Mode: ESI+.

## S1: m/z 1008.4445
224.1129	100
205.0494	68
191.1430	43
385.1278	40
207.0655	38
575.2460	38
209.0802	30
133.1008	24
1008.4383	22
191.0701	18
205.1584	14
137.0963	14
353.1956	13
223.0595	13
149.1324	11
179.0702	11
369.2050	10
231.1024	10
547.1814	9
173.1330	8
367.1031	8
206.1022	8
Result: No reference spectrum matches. No confident formula. Small ions: 173.1330 C13H17+, 149.1324 C11H17+, 137.0963 C9H13O+, 133.1008 C10H13+. RT = 4.8 min

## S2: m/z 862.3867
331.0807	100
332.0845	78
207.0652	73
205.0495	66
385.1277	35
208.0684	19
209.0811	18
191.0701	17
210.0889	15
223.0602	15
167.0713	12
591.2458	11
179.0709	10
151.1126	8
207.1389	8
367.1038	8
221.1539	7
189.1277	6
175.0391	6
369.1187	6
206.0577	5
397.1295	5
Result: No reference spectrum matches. No confident formula. Small ions: 167.0713 C9H11O3+, 151.1126 C10H15O+. RT = 4.8 min

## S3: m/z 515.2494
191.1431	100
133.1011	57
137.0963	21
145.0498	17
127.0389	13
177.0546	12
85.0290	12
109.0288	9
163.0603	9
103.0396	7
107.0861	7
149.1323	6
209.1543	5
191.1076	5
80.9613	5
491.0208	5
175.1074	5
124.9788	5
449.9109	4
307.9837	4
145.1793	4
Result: Ion C25H39O11+, likely [M+H]+ of C25H38O11; structure open. RT = 4.8 min.
Peaks:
- 209.1543 C13H21O2+
- 191.1431 C13H19O+
- 191.1076 C12H15O2+
- 177.0546 C10H9O3+
- 163.0603 C6H11O5+
- 149.1323 C11H17+
- 145.0498 C6H9O4+
- 137.0963 C9H13O+
- 133.1011 C10H13+
- 109.0288 C6H5O2+
- 107.0861 C8H11+
- 103.0396 C4H7O3+
- 85.0290 C4H5O2+
Structure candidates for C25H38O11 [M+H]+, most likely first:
- 9% CC1=CC(=O)CC(C)(C)C1C=CC(C)OC1OC(COC(=O)CC(C)(O)CC(=O)O)C(O)C(O)C1O (in silico)
- 7% CC1=CC(=O)CC(C)(C)C1C=CC(C)OC1OC(CO)C(O)C(OC(=O)CC(C)(O)CC(=O)O)C1O (in silico)
- 84% not listed

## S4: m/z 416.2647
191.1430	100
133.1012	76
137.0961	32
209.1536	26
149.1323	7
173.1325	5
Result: Ion C21H38NO7+, likely [M+NH4]+ of C21H34O7; structure open. RT = 4.8 min.
Peaks:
- 209.1536 C13H21O2+
- 191.1430 C13H19O+
- 173.1325 C13H17+
- 149.1323 C11H17+
- 137.0961 C9H13O+
- 133.1012 C10H13+

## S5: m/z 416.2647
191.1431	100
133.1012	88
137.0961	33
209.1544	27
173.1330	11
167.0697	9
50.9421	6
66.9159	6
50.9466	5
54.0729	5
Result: Ion C21H38NO7+, likely [M+NH4]+ of C21H34O7; structure open. RT = 4.8 min.
Peaks:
- 209.1544 C13H21O2+
- 191.1431 C13H19O+
- 173.1330 C13H17+
- 167.0697 C9H11O3+
- 137.0961 C9H13O+
- 133.1012 C10H13+

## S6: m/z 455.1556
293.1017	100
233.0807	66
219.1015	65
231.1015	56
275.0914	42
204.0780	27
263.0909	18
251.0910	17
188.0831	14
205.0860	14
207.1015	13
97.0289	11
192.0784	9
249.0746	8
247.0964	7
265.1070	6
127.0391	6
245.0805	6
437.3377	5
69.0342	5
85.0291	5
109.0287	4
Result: Best ion formula, uncertain: C21H27O11+. RT = 4.9 min.
Peaks:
- 293.1017 C15H17O6+
- 275.0914 C15H15O5+
- 265.1070 C14H17O5+
- 263.0909 C14H15O5+
- 251.0910 C13H15O5+
- 247.0964 C14H15O4+
- 245.0805 C14H13O4+
- 233.0807 C13H13O4+
- 231.1015 C14H15O3+
- 219.1015 C13H15O3+
- 207.1015 C12H15O3+
- 205.0860 C12H13O3+
- 204.0780 C12H12O3+•
- 188.0831 C12H12O2+•
- 109.0287 C6H5O2+
- 97.0289 C5H5O2+
- 85.0291 C4H5O2+
- 69.0342 C4H5O+

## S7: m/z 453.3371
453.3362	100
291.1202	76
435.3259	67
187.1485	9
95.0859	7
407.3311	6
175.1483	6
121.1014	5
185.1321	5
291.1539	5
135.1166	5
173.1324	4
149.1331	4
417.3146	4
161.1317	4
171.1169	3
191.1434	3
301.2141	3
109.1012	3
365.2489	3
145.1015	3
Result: Best ion formula, uncertain: C30H45O3+. RT = 4.9 min

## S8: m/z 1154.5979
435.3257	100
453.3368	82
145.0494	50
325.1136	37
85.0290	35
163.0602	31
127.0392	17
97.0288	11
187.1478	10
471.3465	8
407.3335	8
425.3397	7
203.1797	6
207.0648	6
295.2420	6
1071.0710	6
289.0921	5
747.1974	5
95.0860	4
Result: Ion C54H92NO25+, likely [M+NH4]+ of C54H88O25; structure open. Class: Prenol lipids. RT = 4.9 min.
Peaks:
- 471.3465 C30H47O4+
- 453.3368 C30H45O3+
- 435.3257 C30H43O2+
- 425.3397 C29H45O2+
- 325.1136 C12H21O10+
- 295.2420 C22H31+
- 289.0921 C12H17O8+
- 207.0648 C11H11O4+
- 203.1797 C15H23+
- 187.1478 C14H19+
- 163.0602 C6H11O5+
- 145.0494 C6H9O4+
- 97.0288 C5H5O2+
- 95.0860 C7H11+
- 85.0290 C4H5O2+

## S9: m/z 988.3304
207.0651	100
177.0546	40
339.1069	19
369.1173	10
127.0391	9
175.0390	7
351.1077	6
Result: Best ion formula, uncertain: C43H58NO25+. This ion alone may not settle the call. RT = 5.0 min.
Peaks:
- 369.1173 C17H21O9+
- 351.1077 C17H19O8+
- 339.1069 C16H19O8+
- 207.0651 C11H11O4+
- 177.0546 C10H9O3+
- 175.0390 C10H7O3+

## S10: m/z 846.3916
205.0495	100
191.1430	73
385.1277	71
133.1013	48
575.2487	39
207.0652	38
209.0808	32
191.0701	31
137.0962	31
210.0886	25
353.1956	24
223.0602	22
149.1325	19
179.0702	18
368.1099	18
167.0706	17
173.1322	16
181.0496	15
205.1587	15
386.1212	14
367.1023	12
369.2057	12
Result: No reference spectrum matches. No confident formula. Small ions: 173.1322 C13H17+, 149.1325 C11H17+, 137.0962 C9H13O+, 133.1013 C10H13+. RT = 5.0 min

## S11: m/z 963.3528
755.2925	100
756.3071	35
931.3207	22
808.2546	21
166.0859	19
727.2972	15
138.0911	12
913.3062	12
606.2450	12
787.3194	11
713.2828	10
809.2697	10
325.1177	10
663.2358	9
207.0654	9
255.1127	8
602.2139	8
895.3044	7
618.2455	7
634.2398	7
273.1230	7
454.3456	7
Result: Best ion formula, uncertain: C44H60NaO22+. This ion alone may not settle the call. RT = 5.0 min.
Peaks:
- 931.3207 C43H56NaO21+ (CH4O lost)
- 808.2546 C41H44O17+•
- 756.3071 C32H52O20+•
- 207.0654 C11H11O4+

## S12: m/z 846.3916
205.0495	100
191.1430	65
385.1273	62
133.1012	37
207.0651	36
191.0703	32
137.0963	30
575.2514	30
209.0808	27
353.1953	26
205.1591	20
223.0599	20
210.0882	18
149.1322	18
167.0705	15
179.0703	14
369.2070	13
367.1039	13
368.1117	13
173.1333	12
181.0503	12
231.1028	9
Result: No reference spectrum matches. No confident formula. Small ions: 173.1333 C13H17+, 149.1322 C11H17+, 137.0963 C9H13O+, 133.1012 C10H13+. RT = 5.1 min

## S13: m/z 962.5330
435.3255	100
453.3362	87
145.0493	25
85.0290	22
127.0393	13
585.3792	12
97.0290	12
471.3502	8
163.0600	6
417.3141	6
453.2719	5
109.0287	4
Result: [M+NH4]+ of C47H76O19; probably CC(=CCCC(C)C1CC(O)C2(C)C3CCC4C(C)(C)C(OC5OC(COC6OCC(O)C(O)C6O)C(O)C(O)C5O)CCC45CC35CC(O)C12C)C(=O)OC1OC(CO)C(O)C(O)C1O or a near isomer. Class: Steroids and steroid derivatives. RT = 5.1 min.
Peaks:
- 585.3792 C35H53O7+
- 453.3362 C30H45O3+
- 435.3255 C30H43O2+
- 417.3141 C30H41O+
- 163.0600 C6H11O5+
- 145.0493 C6H9O4+
- 109.0287 C6H5O2+
- 97.0290 C5H5O2+
- 85.0290 C4H5O2+
Structure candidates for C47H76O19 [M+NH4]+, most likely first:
- 81% CC(=CCCC(C)C1CC(O)C2(C)C3CCC4C(C)(C)C(OC5OC(COC6OCC(O)C(O)C6O)C(O)C(O)C5O)CCC45CC35CC(O)C12C)C(=O)OC1OC(CO)C(O)C(O)C1O
- 8% CC(=CCCC(C)C1CC(O)C2(C)C3CCC4C(C)(C)C(OC5OC(COC6OC(CO)C(O)C(O)C6O)C(O)C(O)C5O)CCC45CC35CC(O)C12C)C(=O)OC1OC(CO)C(O)C1O
- 11% not listed

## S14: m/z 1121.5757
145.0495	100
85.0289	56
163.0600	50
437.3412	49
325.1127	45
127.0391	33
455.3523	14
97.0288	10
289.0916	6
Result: Tentatively CC1(C)CCC2(C(=O)O)CCC3(C)C(=CCC4C5(C)CCC(OC6OC(CO)C(O)C(OC7OC(CO)C(O)C(OC8OC(CO)C(O)C(O)C8O)C7O)C6OC6OC(CO)C(O)C(O)C6O)C(C)(CO)C5CCC43C)C2C1 or a related isomer (C54H88O24, [M+H]+). Class: Prenol lipids. RT = 5.1 min.
Peaks:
- 455.3523 C30H47O3+
- 437.3412 C30H45O2+
- 325.1127 C12H21O10+
- 289.0916 C12H17O8+
- 163.0600 C6H11O5+
- 145.0495 C6H9O4+
- 97.0288 C5H5O2+
- 85.0289 C4H5O2+

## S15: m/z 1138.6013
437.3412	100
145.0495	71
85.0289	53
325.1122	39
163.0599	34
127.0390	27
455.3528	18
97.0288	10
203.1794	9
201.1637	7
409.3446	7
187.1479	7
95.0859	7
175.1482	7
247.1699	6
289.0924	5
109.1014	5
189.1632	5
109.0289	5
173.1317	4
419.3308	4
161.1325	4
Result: Tentatively CC1(C)CCC2(C(=O)OC3OC(CO)C(O)C(O)C3O)C(O)CC3(C)C(=CCC4C5(C)CCC(OC6OC(CO)C(O)C(OC7OC(CO)C(O)C(OC8OC(CO)C(O)C(O)C8O)C7O)C6O)C(C)(C)C5CCC43C)C2C1 or a related isomer (C54H88O24, [M+NH4]+). Class: Prenol lipids. RT = 5.2 min.
Peaks:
- 455.3528 C30H47O3+
- 437.3412 C30H45O2+
- 419.3308 C30H43O+
- 325.1122 C12H21O10+
- 289.0924 C12H17O8+
- 247.1699 C16H23O2+
- 203.1794 C15H23+
- 201.1637 C15H21+
- 189.1632 C14H21+
- 187.1479 C14H19+
- 175.1482 C13H19+
- 173.1317 C13H17+
- 163.0599 C6H11O5+
- 161.1325 C12H17+
- 145.0495 C6H9O4+
- 109.1014 C8H13+
- 109.0289 C6H5O2+
- 97.0288 C5H5O2+
- 95.0859 C7H11+
- 85.0289 C4H5O2+

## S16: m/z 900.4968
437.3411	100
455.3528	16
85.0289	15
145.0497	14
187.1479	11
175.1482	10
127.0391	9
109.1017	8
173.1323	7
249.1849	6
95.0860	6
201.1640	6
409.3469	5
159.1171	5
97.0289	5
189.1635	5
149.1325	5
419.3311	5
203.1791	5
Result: Ion C45H74NO17+, likely [M+NH4]+ of C45H70O17; structure open. RT = 5.2 min.
Peaks:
- 455.3528 C30H47O3+
- 437.3411 C30H45O2+
- 419.3311 C30H43O+
- 409.3469 C29H45O+
- 249.1849 C16H25O2+
- 203.1791 C15H23+
- 201.1640 C15H21+
- 189.1635 C14H21+
- 187.1479 C14H19+
- 175.1482 C13H19+
- 173.1323 C13H17+
- 159.1171 C12H15+
- 149.1325 C11H17+
- 145.0497 C6H9O4+
- 109.1017 C8H13+
- 97.0289 C5H5O2+
- 95.0860 C7H11+
- 85.0289 C4H5O2+

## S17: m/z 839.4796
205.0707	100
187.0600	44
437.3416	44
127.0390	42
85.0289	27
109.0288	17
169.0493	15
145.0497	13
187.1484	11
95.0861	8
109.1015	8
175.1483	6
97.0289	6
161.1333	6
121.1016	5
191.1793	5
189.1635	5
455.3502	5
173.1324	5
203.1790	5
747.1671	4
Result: Tentatively CC(=O)OCC1OC(OC2CCC3(C)C(CCC4(C)C3CC=C3C5CC(C)(C)CCC5(C(=O)OC5OC(CO)C(O)C(O)C5O)C(O)CC34C)C2(C)C)C(O)C(O)C1O or a related isomer (C44H70O15, [M+H]+). RT = 5.2 min.
Peaks:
- 455.3502 C30H47O3+
- 437.3416 C30H45O2+
- 205.0707 C8H13O6+
- 203.1790 C15H23+
- 191.1793 C14H23+
- 189.1635 C14H21+
- 187.1484 C14H19+
- 187.0600 C8H11O5+
- 175.1483 C13H19+
- 173.1324 C13H17+
- 169.0493 C8H9O4+
- 161.1333 C12H17+
- 145.0497 C6H9O4+
- 121.1016 C9H13+
- 109.1015 C8H13+
- 109.0288 C6H5O2+
- 97.0289 C5H5O2+
- 95.0861 C7H11+
- 85.0289 C4H5O2+

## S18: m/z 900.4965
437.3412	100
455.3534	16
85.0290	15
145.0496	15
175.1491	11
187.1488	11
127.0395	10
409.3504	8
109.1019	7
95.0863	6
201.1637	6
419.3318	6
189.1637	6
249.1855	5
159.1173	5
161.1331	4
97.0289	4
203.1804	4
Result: Ion C45H74NO17+, likely [M+NH4]+ of C45H70O17; structure open. RT = 5.2 min.
Peaks:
- 455.3534 C30H47O3+
- 437.3412 C30H45O2+
- 419.3318 C30H43O+
- 249.1855 C16H25O2+
- 203.1804 C15H23+
- 201.1637 C15H21+
- 189.1637 C14H21+
- 187.1488 C14H19+
- 175.1491 C13H19+
- 161.1331 C12H17+
- 159.1173 C12H15+
- 145.0496 C6H9O4+
- 109.1019 C8H13+
- 97.0289 C5H5O2+
- 95.0863 C7H11+
- 85.0290 C4H5O2+

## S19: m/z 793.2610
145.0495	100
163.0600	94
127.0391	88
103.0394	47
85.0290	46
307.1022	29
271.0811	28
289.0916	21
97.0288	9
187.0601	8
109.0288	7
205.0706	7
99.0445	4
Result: Best ion formula, uncertain: C30H49O24+. RT = 5.2 min.
Peaks:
- 307.1022 C12H19O9+
- 289.0916 C12H17O8+
- 271.0811 C12H15O7+
- 205.0706 C8H13O6+
- 187.0601 C8H11O5+
- 163.0600 C6H11O5+
- 145.0495 C6H9O4+
- 109.0288 C6H5O2+
- 103.0394 C4H7O3+
- 99.0445 C5H7O2+
- 97.0288 C5H5O2+
- 85.0290 C4H5O2+

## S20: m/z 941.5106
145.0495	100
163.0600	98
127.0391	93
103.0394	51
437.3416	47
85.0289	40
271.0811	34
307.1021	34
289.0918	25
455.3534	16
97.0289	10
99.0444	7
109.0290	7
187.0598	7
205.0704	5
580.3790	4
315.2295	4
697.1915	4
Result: Ion C48H77O18+, likely [M+H]+ of C48H76O18; structure open. Class: Prenol lipids. RT = 5.3 min.
Peaks:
- 455.3534 C30H47O3+
- 437.3416 C30H45O2+
- 307.1021 C12H19O9+
- 289.0918 C12H17O8+
- 271.0811 C12H15O7+
- 205.0704 C8H13O6+
- 187.0598 C8H11O5+
- 163.0600 C6H11O5+
- 145.0495 C6H9O4+
- 109.0290 C6H5O2+
- 103.0394 C4H7O3+
- 99.0444 C5H7O2+
- 97.0289 C5H5O2+
- 85.0289 C4H5O2+

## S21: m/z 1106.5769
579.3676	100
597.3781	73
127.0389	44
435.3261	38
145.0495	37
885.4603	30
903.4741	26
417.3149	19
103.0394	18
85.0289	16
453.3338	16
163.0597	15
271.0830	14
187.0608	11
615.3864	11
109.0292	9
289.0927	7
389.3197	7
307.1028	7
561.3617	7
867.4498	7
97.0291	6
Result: Best ion formula, uncertain: C53H88NO23+. RT = 5.3 min.
Peaks:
- 885.4603 C40H71NO20+•
- 435.3261 C30H43O2+
- 417.3149 C30H41O+
- 389.3197 C29H41+
- 307.1028 C12H19O9+
- 289.0927 C12H17O8+
- 271.0830 C15H13NO4+•
- 187.0608 C8H11O5+
- 163.0597 C6H11O5+
- 145.0495 C6H9O4+
- 109.0292 C6H5O2+
- 103.0394 C4H7O3+
- 97.0291 C5H5O2+
- 85.0289 C4H5O2+

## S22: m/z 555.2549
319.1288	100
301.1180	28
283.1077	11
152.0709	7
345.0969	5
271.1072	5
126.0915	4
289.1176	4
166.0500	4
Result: Ion C26H39N2O11+, likely [M+H]+ of C26H38N2O11; structure open. RT = 5.3 min.
Peaks:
- 319.1288 C16H19N2O5+
- 301.1180 C16H17N2O4+
- 289.1176 C15H17N2O4+
- 283.1077 C16H15N2O3+
- 271.1072 C15H15N2O3+
- 166.0500 C8H8NO3+
- 152.0709 C8H10NO2+
- 126.0915 C7H12NO+

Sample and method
Sample origin: Ananas comosus
Mass spectrometer: Orbitrap Fusion
Material: leaf
Setting: botanical garden, adult live plants
Dataset: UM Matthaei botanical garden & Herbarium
Tags: Plant peptides
